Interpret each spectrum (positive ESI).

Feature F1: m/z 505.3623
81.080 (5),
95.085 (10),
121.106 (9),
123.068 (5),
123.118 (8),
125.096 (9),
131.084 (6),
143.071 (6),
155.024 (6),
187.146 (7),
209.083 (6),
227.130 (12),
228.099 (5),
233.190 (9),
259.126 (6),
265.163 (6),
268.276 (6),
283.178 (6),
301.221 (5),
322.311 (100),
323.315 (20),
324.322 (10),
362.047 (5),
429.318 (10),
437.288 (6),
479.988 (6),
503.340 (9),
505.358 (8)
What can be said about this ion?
Small ions: 143.071 C7H11O3+, 123.118 C9H15+, 95.085 C7H11+. Retention 355 s.

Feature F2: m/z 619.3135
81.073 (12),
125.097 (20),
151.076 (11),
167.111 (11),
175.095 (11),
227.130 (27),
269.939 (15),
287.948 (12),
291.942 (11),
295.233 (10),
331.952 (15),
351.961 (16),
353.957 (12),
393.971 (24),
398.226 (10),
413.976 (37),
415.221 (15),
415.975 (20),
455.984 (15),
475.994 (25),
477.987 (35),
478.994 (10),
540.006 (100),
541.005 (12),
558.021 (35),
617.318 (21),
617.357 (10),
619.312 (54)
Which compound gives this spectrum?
Small ions: 151.076 C9H11O2+, 125.097 C8H13O+. Retention 355 s.

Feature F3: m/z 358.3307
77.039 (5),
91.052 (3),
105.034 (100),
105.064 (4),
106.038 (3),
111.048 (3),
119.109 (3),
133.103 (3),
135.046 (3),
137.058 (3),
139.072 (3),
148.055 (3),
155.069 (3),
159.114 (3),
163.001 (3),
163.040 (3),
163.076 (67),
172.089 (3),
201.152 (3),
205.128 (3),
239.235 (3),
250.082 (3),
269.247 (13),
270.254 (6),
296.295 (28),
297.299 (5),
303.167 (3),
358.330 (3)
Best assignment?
Best ion formula, uncertain: C21H44NO3+. Retention 364 s.

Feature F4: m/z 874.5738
87.048 (4),
89.059 (6),
99.043 (4) C5H7O2+,
99.079 (5),
117.092 (4),
125.060 (8) C7H9O2+,
133.087 (9) C6H13O3+,
155.071 (7) C8H11O3+,
181.153 (5),
184.077 (5) C12H10NO+,
213.175 (4),
227.201 (100) C14H27O2+,
228.205 (16),
239.148 (7) C10H23O6+,
271.154 (4) C14H23O5+,
271.226 (6) C16H31O3+,
283.247 (4),
287.166 (6),
360.291 (6) C23H38NO2+,
443.254 (4),
453.319 (4),
457.219 (4),
577.354 (4),
689.446 (5),
735.429 (5),
870.564 (6),
871.363 (5),
874.563 (17) precursor
Annotation?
Best ion formula, uncertain: C40H85NNaO17+. Another ion of the same compound would help confirm this. Confidence 0.52. Retention 370 s.

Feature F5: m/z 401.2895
61.940 (4),
74.929 (4),
77.039 (5) C6H5+,
89.060 (5),
95.085 (6) C7H11+,
129.094 (4),
146.108 (5),
151.108 (4),
162.963 (4),
201.053 (4),
201.149 (29) C11H21O3+,
202.156 (4),
205.125 (4),
214.109 (4),
227.041 (4),
235.121 (4),
253.143 (4),
283.263 (100) C18H35O2+ loss of C4H6O4,
284.265 (35),
285.267 (5),
295.258 (4),
296.294 (66),
297.298 (18),
314.096 (4),
315.209 (5),
329.202 (4),
337.185 (4),
373.142 (4)
Best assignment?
Best ion formula, uncertain: C22H41O6+. A better scan would help confirm this. Confidence 0.67. Retention 371 s.

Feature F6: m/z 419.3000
79.054 (5) C6H7+,
103.077 (8),
105.073 (4),
109.104 (4),
122.065 (6),
123.115 (4),
124.120 (5),
125.067 (5),
127.121 (6),
143.086 (4) C11H11+,
145.125 (13),
146.111 (5),
201.149 (100) C11H21O3+,
201.197 (4),
202.152 (12),
226.210 (4),
227.201 (7) C14H27O2+ loss of C8H16O5,
266.946 (6),
275.047 (4),
275.232 (4),
292.071 (4),
293.219 (6),
299.065 (5),
317.205 (3),
327.248 (4),
333.109 (5),
392.241 (4),
416.246 (6)
Which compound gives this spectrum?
Best ion formula, uncertain: C22H43O7+. Retention 371 s.

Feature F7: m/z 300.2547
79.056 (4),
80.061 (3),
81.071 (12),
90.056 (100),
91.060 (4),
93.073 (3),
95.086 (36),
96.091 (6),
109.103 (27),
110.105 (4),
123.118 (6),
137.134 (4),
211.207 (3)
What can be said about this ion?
Small ions: 123.118 C9H15+, 95.086 C7H11+. Retention 387 s.

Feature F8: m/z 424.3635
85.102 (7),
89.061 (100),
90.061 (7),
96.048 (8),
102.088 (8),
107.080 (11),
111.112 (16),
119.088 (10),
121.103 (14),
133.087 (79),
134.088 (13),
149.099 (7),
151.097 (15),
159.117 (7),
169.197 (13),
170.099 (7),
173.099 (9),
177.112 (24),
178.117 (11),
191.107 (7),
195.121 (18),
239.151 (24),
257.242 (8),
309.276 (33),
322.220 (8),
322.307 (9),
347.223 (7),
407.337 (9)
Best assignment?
The ion is C22H50NO6+. A better scan would help confirm this. Retention 396 s.

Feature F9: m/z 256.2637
82.087 (6),
83.050 (6) C5H7O+ loss of C11H27N,
86.062 (11),
98.092 (6),
100.080 (9),
102.094 (21),
109.104 (6),
113.097 (6) C7H13O+ loss of C9H21N,
116.106 (18) C6H14NO+ loss of C10H20,
128.109 (8),
130.124 (12),
144.096 (6),
158.155 (31) C9H20NO+ loss of C7H14,
159.159 (5),
172.171 (23),
173.171 (12),
186.185 (38) C11H24NO+ loss of C5H10,
187.185 (6),
200.201 (41) C12H26NO+ loss of C4H8,
201.204 (6),
214.089 (6),
214.216 (10) C13H28NO+ loss of C3H6,
238.254 (10) C16H32N+ loss of H2O,
239.175 (7),
256.264 (100) precursor
Best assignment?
Ion C16H34NO+, likely [M+H]+ of C16H33NO; structure open. Confidence 0.84. Retention 401 s.

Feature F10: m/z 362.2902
127.112 (2),
145.123 (17) C8H17O2+,
201.149 (100) C11H21O3+ loss of C8H19NO2,
202.152 (11),
237.101 (4),
327.254 (10) C19H35O4+ loss of H2O + NH3
What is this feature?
Best ion formula, uncertain: C19H40NO5+. Retention 402 s.

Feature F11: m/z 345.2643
103.076 (3),
145.123 (16) C8H17O2+,
201.149 (100) C11H21O3+ loss of C8H16O2,
202.152 (10),
327.253 (4) C19H35O4+ loss of H2O
Identity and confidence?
Best ion formula, uncertain: C19H37O5+. Retention 403 s.

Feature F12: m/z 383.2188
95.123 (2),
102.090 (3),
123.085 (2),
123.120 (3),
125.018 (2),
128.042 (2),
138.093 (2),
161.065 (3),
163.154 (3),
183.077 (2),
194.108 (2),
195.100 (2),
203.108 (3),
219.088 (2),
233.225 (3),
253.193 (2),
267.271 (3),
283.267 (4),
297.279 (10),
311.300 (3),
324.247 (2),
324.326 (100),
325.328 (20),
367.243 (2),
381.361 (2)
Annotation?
The ion is C19H36KO5+. Another ion of the same compound would help confirm this. Some main peaks are unassigned, so the spectrum may be mixed. Retention 403 s.

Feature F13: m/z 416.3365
77.038 (7) C6H5+,
83.956 (7),
93.071 (9),
103.063 (8),
108.094 (7),
109.102 (7),
112.076 (7) C6H10NO+,
113.063 (12),
121.098 (7),
129.083 (7),
135.120 (8),
145.101 (7) C11H13+,
149.023 (7),
159.084 (7),
161.103 (8),
170.119 (13),
179.110 (7),
188.127 (100) C9H18NO3+,
189.126 (17),
189.988 (7),
206.137 (14) C9H20NO4+,
213.137 (9),
282.147 (7),
311.310 (7),
329.184 (7),
413.318 (9),
414.295 (13),
414.322 (11)
What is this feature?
Best ion formula, uncertain: C23H46NO5+. Confidence 0.80. Retention 417 s.

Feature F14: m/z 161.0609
77.040 (9),
79.053 (7) C6H7+ loss of C4H2O2,
81.038 (5),
89.040 (94),
90.047 (58) C7H6+•,
90.070 (5),
91.051 (5),
92.028 (20),
93.031 (4),
94.044 (9),
102.048 (16),
103.054 (35) C8H7+ loss of C2H2O2,
104.058 (10),
105.069 (9) C8H9+ loss of C2O2,
107.090 (6),
115.056 (10),
117.036 (5),
118.042 (100) C8H6O+•,
118.064 (10),
119.047 (17),
122.031 (9),
131.048 (4),
132.057 (6),
133.066 (62) C9H9O+ loss of CO,
134.068 (9),
146.041 (4),
146.075 (5),
161.062 (22) precursor
Identity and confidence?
Likely 4-Methoxycinnamic acid, COc1ccc(C=CC(=O)O)cc1 (C10H10O3, [M+H-H2O]+). Likely class: Cinnamic acids and derivatives. Confidence 0.78. Retention 427 s.
Possible structures for C10H10O3 [M+H-H2O]+ (probability): 4-Methoxycinnamic acid, COc1ccc(C=CC(=O)O)cc1, p=78% | 3-Methoxycinnamic acid, COc1cccc(C=CC(=O)O)c1, p=3% | other, p=19%

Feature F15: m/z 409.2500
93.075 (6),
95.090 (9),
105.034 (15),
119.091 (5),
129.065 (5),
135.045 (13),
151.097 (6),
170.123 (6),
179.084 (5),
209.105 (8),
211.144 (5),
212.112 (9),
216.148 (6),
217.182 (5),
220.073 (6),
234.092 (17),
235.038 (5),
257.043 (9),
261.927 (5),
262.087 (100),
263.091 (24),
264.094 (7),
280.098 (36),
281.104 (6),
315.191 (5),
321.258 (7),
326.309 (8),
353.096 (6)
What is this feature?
Ion C25H33N2O3+, likely [M+NH4]+ of C25H29NO3; structure open. Some main peaks are unassigned, so the spectrum may be mixed. Retention 428 s.

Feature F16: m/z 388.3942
79.059 (4),
91.055 (51),
92.055 (5),
93.071 (4),
95.090 (4),
98.986 (4),
109.105 (4),
119.088 (9),
121.106 (5),
126.087 (4),
133.100 (4),
134.105 (4),
135.053 (4),
143.084 (4),
148.121 (4),
149.023 (3),
241.104 (4),
251.045 (3),
294.313 (8),
296.331 (100) C20H42N+ loss of C7H8,
297.334 (30),
298.339 (2),
314.114 (5),
350.381 (4),
368.392 (5),
369.393 (2),
371.267 (5),
388.393 (77) precursor
What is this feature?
Tentatively N-Benzyldimethylstearyl ammonium, CCCCCCCCCCCCCCCCCC[N+](C)(C)Cc1ccccc1 or a related isomer (C27H50N, [M]+). Likely class: Benzene and substituted derivatives. A better scan would help confirm this. Confidence 0.54. Retention 445 s.
Possible structures for C27H50N [M]+ (probability): N-Benzyldimethylstearyl ammonium, CCCCCCCCCCCCCCCCCC[N+](C)(C)Cc1ccccc1, p=54% | benzyl-methyl-octyl-undecylazanium, CCCCCCCCCCC[N+](C)(CCCCCCCC)Cc1ccccc1, p=4% | other, p=42%

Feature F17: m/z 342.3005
81.033 (6) C5H5O+,
81.073 (8),
90.056 (100) C3H8NO2+,
91.058 (9),
91.078 (6),
93.070 (9) C7H9+,
95.087 (10),
97.067 (5),
97.094 (7),
108.094 (6),
109.102 (17) C8H13+,
111.085 (8),
111.127 (6),
119.102 (8),
121.106 (6),
123.113 (9),
132.102 (28) C6H14NO2+,
133.104 (5),
135.123 (8),
137.095 (6) C9H13O+,
137.125 (5),
151.146 (6),
159.118 (5),
185.136 (5),
203.111 (6),
217.024 (6),
235.163 (7),
340.397 (29)
What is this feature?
Ion C20H40NO3+, likely [M+H]+ of C20H39NO3; structure open. Likely class: Carboxylic acids and derivatives. Confidence 0.88. Retention 450 s.

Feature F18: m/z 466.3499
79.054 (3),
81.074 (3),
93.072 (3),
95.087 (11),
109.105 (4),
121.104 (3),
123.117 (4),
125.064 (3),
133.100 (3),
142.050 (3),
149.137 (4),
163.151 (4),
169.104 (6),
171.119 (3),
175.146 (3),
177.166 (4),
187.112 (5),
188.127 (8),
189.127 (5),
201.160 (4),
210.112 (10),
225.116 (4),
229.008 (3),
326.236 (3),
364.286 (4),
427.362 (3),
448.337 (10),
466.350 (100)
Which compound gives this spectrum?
Small ions: 142.050 C6H8NO3+, 123.117 C9H15+, 79.054 C6H7+. Retention 453 s.

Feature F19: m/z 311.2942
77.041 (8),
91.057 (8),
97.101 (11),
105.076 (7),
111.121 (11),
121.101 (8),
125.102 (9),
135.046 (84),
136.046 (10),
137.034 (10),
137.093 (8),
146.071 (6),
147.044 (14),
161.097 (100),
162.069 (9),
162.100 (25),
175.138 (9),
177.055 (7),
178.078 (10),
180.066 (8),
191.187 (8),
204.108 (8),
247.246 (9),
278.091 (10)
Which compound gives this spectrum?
Ion C20H39O2+, likely [M+H]+ of C20H38O2; structure open. Retention 470 s.

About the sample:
Organism: Homo sapiens
Mass spectrometer: maXis
Method: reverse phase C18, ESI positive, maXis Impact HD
Clinical group: transplant recipients, chronic illness
Material: face skin swab
Time: lab visit
Side: Right
Extract: methanol 100%
Treatment: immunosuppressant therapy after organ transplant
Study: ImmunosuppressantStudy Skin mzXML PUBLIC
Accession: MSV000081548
